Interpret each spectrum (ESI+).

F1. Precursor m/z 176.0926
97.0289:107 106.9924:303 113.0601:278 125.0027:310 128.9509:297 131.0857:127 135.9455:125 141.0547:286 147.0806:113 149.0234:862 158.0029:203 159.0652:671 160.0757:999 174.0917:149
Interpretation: Losses from the precursor: NH3 to 159.0652, H2O + NH3 to 141.0547. Tentative composition C7H14NO4+. RT = 149 s

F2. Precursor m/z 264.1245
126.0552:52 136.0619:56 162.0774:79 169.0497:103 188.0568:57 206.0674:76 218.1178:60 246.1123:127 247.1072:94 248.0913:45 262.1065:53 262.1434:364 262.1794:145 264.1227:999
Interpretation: Losses from the precursor: CH2O2 to 218.1178. Tentative composition C14H18NO4+. This ion alone may not settle the call. RT = 153 s

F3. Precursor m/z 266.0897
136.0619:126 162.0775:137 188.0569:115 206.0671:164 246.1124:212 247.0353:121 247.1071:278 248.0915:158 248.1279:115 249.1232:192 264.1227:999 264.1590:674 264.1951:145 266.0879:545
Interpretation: Losses from the precursor: C2H4O2 to 206.0671. Tentative composition C10H12N5O4+. RT = 155 s

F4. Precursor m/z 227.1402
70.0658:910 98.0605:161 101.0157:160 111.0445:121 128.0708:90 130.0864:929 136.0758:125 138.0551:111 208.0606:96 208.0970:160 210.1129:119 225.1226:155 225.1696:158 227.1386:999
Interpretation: Losses from the precursor: NH3 to 210.1129, C3H9NO2 to 136.0758. Ion C11H19N2O3+, likely [M+H]+ of C11H18N2O3; structure open. Likely class: Carboxylic acids and derivatives. RT = 154 s

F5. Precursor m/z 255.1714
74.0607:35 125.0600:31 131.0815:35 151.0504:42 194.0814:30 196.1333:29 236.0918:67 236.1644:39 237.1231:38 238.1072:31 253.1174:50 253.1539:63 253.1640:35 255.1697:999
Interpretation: Tentative composition C13H23N2O3+. RT = 157 s

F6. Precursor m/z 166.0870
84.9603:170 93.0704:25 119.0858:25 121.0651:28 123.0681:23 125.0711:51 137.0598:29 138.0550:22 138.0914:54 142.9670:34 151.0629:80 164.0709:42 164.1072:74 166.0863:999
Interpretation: Losses from the precursor: CO to 138.0914, C2H4 to 138.0550, CH3NO to 121.0651. The ion is C9H12NO2+. RT = 162 s

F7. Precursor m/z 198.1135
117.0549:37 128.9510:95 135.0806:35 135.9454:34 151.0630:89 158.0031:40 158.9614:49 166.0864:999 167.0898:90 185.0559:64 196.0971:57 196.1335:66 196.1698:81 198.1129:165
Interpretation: Losses from the precursor: CH4O to 166.0864. Ion C10H16NO3+, likely [M+H]+ of C10H15NO3; structure open. RT = 162 s

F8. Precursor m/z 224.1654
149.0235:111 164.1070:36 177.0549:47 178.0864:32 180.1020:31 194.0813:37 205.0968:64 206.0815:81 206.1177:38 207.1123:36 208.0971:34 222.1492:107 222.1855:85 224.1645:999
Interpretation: Ion C13H22NO2+, likely [M+H]+ of C13H21NO2; structure open. RT = 161 s

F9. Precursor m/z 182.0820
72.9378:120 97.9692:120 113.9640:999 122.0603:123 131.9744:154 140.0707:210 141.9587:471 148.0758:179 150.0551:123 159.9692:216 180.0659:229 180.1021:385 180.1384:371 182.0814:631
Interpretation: Losses from the precursor: CH4O to 150.0551, C2H2O to 140.0707, C2H4O2 to 122.0603. Tentative composition C9H12NO3+. RT = 145 s

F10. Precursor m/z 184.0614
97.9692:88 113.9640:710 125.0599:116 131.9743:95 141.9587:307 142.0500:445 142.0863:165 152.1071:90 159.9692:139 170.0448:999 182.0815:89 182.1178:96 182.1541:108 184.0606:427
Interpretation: Losses from the precursor: C2H2O to 142.0500. Ion C8H10NO4+, likely [M+H]+ of C8H9NO4; structure open. RT = 148 s

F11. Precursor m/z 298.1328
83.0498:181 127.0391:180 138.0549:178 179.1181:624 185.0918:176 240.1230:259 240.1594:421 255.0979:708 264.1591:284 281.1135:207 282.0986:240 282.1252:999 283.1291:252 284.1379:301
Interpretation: Small ions: 83.0498 C5H7O+. RT = 150 s

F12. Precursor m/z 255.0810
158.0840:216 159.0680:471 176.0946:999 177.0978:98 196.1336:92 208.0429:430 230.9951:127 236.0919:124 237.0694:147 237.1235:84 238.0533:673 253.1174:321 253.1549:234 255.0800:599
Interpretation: Losses from the precursor: NH3 to 238.0533, H2O to 237.0694. Ion C11H15N2O3S+, likely [M+H]+ of C11H14N2O3S; structure open. RT = 150 s

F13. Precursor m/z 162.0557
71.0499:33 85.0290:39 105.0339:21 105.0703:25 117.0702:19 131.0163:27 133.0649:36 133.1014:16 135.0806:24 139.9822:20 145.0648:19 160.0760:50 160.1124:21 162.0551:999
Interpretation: Tentative composition C9H8NO2+. RT = 156 s

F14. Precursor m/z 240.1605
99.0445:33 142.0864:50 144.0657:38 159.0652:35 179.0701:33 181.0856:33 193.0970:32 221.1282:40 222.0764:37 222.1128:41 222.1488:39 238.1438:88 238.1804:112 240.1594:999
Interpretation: Losses from the precursor: H2O to 222.1488, C3H9N to 181.0856. Tentative composition C13H22NO3+. The call may need more than this one scan. RT = 154 s

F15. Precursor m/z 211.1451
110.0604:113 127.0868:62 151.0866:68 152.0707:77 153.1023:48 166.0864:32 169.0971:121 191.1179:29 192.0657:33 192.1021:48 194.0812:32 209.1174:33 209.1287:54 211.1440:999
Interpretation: Losses from the precursor: C3H6 to 169.0971, C2H7N to 166.0864, C3H9N to 152.0707. Ion C11H19N2O2+, likely [M+H]+ of C11H18N2O2; structure open. RT = 161 s

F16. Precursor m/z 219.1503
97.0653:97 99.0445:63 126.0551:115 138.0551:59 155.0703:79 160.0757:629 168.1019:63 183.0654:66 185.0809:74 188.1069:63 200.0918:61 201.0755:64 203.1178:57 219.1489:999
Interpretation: Losses from the precursor: C3H9N to 160.0757. Tentative composition C13H19N2O+. RT = 157 s.
Possible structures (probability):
  Cinobufotenine, C[N+](C)(C)CCc1c[nH]c2ccc(O)cc12 as [M]+: 30%
  N-despropyl ropinirole, CCCNCCc1cccc2c1CC(=O)N2 as [M+H]+: 7%
  2-(4-hydroxy-1H-indol-3-yl)ethyl-trimethylazanium, C[N+](C)(C)CCc1c[nH]c2cccc(O)c12 as [M]+: 4%
  something else: 59%

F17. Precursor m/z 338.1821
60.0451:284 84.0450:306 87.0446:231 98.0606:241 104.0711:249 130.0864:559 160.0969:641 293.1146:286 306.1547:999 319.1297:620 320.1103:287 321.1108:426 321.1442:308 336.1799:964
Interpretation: Losses from the precursor: CH4O to 306.1547. Small ions: 104.0711 C4H10NO2+, 98.0606 C5H8NO+, 87.0446 C4H7O2+, 84.0450 C4H6NO+, 60.0451 C2H6NO+. RT = 161 s

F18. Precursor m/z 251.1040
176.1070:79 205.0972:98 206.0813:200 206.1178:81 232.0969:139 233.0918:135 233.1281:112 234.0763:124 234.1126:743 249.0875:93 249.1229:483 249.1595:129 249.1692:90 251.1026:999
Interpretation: Losses from the precursor: NH3 to 234.0763, CH3NO to 206.0813, CH2O2 to 205.0972. Tentative composition C12H15N2O4+. This scan alone may not settle the call. RT = 153 s

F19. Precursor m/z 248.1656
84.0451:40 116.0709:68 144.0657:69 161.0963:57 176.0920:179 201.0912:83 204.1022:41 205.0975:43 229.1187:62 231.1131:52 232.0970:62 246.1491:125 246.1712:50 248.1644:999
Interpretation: Tentative composition C15H22NO2+. This ion alone may not settle the call. RT = 154 s

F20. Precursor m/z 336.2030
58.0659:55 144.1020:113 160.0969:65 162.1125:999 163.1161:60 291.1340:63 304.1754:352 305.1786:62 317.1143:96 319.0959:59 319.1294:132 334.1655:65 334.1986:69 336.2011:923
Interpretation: Losses from the precursor: CH4O to 304.1754. Small ions: 58.0659 C3H8N+. Formula candidates: C15H30NO7+ 0.56. RT = 149 s

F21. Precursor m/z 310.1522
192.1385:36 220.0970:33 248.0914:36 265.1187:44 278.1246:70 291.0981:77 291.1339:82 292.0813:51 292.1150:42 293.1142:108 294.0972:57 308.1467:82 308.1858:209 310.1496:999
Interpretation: Reads as metal adduct ion. RT = 152 s

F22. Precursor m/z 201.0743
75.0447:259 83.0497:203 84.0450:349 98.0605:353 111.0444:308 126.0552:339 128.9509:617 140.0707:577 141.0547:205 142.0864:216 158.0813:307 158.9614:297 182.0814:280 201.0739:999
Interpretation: Small ions: 98.0605 C5H8NO+, 84.0450 C4H6NO+, 75.0447 C3H7O2+. RT = 148 s

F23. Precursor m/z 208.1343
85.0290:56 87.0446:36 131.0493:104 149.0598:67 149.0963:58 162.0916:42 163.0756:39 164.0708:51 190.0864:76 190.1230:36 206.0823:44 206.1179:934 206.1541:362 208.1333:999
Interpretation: The ion is C12H18NO2+. RT = 155 s

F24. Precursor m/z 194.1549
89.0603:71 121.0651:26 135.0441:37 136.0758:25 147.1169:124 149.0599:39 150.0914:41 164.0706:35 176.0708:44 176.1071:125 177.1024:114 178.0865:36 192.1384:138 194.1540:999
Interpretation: Tentative composition C12H20NO+. The call may need more than this one scan. RT = 161 s

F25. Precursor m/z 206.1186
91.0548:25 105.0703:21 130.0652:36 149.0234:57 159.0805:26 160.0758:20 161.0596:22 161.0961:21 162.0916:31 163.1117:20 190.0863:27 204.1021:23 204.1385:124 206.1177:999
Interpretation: Losses from the precursor: HNCO to 163.1117, CH3NO to 161.0961, C2H7N to 161.0596, C2H6O to 160.0758. Tentative composition C12H16NO2+. RT = 153 s

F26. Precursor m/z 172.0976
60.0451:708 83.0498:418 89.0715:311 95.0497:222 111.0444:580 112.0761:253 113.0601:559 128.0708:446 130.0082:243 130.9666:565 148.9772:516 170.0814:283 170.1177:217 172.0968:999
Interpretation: Losses from the precursor: C2H4O2 to 112.0761. Ion C8H14NO3+, likely [M+H]+ of C8H13NO3; structure open. RT = 155 s

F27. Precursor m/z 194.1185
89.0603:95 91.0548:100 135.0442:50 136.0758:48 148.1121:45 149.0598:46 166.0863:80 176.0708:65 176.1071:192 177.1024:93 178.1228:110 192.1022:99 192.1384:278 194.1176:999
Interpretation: Losses from the precursor: H2O to 176.1071, C2H4 to 166.0863, C2H7N to 149.0598, C3H9N to 135.0442. Ion C11H16NO2+, likely [M+H]+ of C11H15NO2; structure open. RT = 155 s

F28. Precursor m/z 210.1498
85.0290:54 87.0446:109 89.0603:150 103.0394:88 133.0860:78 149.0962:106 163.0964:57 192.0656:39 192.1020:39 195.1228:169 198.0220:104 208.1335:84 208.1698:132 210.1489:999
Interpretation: Ion C12H20NO2+, likely [M+H]+ of C12H19NO2; structure open. RT = 147 s

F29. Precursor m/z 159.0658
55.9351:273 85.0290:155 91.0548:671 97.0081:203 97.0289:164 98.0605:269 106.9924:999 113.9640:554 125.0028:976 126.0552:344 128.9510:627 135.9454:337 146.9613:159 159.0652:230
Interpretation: Tentative composition C7H11O4+. This ion alone may not settle the call. Much of the strong signal is not assigned to this ion. RT = 145 s

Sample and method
Listed for the study as a whole: Synechococcus, environmental samples
MS platform: Q Exactive HF-X
Preparation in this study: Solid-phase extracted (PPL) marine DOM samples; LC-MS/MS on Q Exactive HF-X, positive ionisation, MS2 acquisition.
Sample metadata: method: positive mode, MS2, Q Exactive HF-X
Data set: DOM Interlab-LCMS 2021 - lab 18
Keywords: DOM, Interlab LCMS
